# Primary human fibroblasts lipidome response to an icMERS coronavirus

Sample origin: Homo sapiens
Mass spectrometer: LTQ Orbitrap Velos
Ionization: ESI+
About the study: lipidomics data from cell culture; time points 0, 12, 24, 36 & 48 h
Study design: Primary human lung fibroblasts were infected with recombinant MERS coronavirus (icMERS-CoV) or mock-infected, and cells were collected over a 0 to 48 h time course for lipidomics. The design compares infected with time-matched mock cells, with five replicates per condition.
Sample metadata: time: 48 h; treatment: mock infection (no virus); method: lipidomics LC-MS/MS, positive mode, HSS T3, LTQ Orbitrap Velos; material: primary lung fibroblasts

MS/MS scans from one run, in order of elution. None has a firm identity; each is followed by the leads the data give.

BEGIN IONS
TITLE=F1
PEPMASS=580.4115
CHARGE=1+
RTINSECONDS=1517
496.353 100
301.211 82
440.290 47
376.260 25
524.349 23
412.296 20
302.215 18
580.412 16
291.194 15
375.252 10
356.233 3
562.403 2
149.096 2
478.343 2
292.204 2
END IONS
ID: Ion formula probably C35H54N3O4+. (p = 0.61).
Peak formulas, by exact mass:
- 301.211 = C15H29N2O4+
- 376.260 = C21H34N3O3+
- 412.296 = C25H38N3O2+
- 440.290 = C26H38N3O3+
- 496.353 = C30H46N3O3+
- 524.349 = C31H46N3O4+
- 580.412 = C35H54N3O4+ precursor

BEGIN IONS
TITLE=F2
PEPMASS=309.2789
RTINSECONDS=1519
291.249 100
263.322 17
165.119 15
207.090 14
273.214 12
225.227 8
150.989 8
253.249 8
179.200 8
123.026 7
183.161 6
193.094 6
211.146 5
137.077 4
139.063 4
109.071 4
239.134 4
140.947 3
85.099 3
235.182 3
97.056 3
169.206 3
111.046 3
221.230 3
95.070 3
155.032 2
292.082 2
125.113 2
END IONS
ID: Ion formula probably C20H37O2+. Much of the strong signal is not assigned to this ion.

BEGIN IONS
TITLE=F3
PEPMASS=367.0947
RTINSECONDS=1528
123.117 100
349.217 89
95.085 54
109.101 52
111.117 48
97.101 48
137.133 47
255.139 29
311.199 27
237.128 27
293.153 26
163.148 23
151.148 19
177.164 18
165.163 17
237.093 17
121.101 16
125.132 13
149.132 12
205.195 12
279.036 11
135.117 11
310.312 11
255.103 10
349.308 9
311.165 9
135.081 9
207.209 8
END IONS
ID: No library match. No formula scored well. Fragments with one fitting formula: 165.163 C12H21+, 163.148 C12H19+, 151.148 C11H19+, 149.132 C11H17+, 137.133 C10H17+, 135.117 C10H15+, 135.081 C9H11O+, 125.132 C9H17+, 123.117 C9H15+, 121.101 C9H13+, 111.117 C8H15+, 109.101 C8H13+, 97.101 C7H13+, 95.085 C7H11+.

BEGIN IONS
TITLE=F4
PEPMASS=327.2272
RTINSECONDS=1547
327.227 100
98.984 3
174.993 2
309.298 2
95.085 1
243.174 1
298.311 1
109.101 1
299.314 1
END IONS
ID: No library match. No formula scored well. Fragments with one fitting formula: 109.101 C8H13+, 95.085 C7H11+.

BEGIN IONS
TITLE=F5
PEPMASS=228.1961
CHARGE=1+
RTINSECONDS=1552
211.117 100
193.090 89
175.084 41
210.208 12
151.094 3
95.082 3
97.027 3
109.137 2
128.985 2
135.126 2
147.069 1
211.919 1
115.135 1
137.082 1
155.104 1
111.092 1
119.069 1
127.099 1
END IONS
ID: Ion formula probably C13H26NO2+. A better scan would help confirm this. Much of the strong signal is not assigned to this ion.

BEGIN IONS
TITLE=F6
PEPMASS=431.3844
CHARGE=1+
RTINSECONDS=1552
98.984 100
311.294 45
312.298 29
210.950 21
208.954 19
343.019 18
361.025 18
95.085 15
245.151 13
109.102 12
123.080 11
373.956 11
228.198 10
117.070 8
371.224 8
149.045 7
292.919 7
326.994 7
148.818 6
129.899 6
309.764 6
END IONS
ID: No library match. No formula scored well. Fragments with one fitting formula: 123.080 C8H11O+, 117.070 C9H9+, 109.102 C8H13+, 95.085 C7H11+.

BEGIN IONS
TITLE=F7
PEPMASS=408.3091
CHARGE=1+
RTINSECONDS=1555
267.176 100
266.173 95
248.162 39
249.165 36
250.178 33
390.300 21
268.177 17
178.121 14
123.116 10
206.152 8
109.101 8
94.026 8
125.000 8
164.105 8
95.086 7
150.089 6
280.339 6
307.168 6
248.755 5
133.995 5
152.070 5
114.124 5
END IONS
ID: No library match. No formula scored well. Precursor loses H2O to 390.300. Fragments with one fitting formula: 123.116 C9H15+, 109.101 C8H13+, 95.086 C7H11+.

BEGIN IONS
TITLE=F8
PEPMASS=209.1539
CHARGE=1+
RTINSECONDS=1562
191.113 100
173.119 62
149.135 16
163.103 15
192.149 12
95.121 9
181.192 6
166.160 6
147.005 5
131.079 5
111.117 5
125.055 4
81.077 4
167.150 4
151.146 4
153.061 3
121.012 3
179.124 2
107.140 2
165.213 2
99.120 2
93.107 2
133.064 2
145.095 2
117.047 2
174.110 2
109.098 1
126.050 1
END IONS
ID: Ion formula probably C13H21O2+. A better scan would help confirm this. Much of the strong signal is not assigned to this ion.
